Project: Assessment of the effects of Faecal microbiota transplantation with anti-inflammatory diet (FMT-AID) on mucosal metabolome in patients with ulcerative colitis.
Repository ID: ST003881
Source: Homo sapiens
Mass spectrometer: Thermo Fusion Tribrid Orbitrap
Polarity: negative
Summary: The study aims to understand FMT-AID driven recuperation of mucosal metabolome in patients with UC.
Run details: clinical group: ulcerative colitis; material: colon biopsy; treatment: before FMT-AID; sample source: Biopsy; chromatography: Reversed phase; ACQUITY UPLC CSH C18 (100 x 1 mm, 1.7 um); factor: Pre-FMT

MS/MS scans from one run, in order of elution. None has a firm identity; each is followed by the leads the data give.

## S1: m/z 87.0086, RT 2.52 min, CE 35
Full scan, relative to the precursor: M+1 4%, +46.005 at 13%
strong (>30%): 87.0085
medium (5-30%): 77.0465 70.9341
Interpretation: Best ion formula, uncertain: C3H3O3-. This scan alone may not settle the call.

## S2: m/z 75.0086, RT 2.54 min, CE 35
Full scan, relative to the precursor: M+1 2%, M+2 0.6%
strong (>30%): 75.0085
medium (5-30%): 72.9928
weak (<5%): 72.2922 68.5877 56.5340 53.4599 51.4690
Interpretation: Composition C2H3O3-; not identified further. This scan alone may not settle the call.

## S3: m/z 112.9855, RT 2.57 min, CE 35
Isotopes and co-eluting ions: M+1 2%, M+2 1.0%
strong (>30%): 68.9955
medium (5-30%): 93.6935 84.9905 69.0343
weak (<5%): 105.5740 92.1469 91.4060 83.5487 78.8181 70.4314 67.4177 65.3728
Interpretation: Likely Trifluoroacetic acid, O=C(O)C(F)(F)F (C2HF3O2, [M-H]-). Estimated probability 0.81.
Fragment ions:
  68.9955 CF3- loss of CO2
  84.9905 CF3O- loss of CO
Possible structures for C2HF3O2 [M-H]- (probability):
  Trifluoroacetic acid, O=C(O)C(F)(F)F 81%
  something else 19%

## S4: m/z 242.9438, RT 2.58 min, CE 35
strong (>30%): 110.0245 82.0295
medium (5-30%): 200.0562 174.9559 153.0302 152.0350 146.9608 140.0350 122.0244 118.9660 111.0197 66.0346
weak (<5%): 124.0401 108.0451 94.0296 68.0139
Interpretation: Unassigned. The spectrum may be mixed.

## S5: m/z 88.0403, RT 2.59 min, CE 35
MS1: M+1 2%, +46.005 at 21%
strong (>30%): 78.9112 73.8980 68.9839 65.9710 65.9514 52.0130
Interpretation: Best ion formula, uncertain: C3H6NO2-. May be an in-source fragment. Some main peaks are unassigned, so the spectrum may be mixed.

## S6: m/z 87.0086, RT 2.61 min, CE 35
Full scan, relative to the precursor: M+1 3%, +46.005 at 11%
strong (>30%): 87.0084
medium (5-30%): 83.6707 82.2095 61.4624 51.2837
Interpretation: Best ion formula, uncertain: C3H3O3-. This ion alone may not settle the call.

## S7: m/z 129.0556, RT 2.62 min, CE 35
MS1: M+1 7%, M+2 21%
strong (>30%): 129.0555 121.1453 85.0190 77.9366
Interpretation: Best ion formula, uncertain: C6H9O3-. This scan alone may not settle the call. Some main peaks are unassigned, so the spectrum may be mixed.

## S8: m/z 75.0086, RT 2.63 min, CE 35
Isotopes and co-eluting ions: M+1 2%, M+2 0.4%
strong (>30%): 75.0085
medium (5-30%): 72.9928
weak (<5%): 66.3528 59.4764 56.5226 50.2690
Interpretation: Composition C2H3O3-; not identified further. This scan alone may not settle the call.

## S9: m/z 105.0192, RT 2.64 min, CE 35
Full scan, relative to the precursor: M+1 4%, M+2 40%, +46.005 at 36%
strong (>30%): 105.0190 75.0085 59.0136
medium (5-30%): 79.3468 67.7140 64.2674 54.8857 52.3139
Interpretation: Composition C3H5O4-; not identified further. Estimated probability 0.99.
Fragment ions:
  59.0136 C2H3O2- loss of CH2O2
  75.0085 C2H3O3- loss of CH2O
  105.0190 C3H5O4- (precursor)

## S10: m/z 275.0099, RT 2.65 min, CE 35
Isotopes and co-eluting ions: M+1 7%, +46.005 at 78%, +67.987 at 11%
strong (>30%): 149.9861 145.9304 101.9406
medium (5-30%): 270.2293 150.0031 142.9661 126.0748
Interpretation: Reads as inorganic or metal-containing ion. Estimated probability 0.65.

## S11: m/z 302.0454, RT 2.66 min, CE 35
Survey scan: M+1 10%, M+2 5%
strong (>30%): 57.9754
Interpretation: Best ion formula, uncertain: C10H12N3O6S-. This scan alone may not settle the call. Estimated probability 0.69.
Fragment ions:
  57.9754 CNS-

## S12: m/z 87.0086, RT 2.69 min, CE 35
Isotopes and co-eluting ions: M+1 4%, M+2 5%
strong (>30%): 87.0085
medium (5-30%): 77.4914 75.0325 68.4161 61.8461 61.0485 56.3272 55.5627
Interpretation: Best ion formula, uncertain: C3H3O3-. This ion alone may not settle the call. Some main peaks are unassigned, so the spectrum may be mixed.

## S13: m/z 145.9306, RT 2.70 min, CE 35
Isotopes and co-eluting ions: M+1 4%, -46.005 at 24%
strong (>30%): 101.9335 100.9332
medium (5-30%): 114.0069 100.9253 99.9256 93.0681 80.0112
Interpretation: Reads as inorganic or metal-containing ion. Estimated probability 0.80.

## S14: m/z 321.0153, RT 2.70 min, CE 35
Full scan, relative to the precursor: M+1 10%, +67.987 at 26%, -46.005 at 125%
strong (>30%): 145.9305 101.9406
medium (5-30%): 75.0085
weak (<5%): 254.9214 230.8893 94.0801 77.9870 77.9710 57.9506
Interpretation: Reads as inorganic or metal-containing ion. Estimated probability 0.80.

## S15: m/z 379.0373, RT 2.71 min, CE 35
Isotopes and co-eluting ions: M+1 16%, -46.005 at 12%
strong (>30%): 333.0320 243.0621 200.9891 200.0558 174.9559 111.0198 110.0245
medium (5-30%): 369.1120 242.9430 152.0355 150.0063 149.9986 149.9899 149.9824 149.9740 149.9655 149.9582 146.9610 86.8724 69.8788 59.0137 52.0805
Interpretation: Precursor loses CH2O2 to 333.0320.
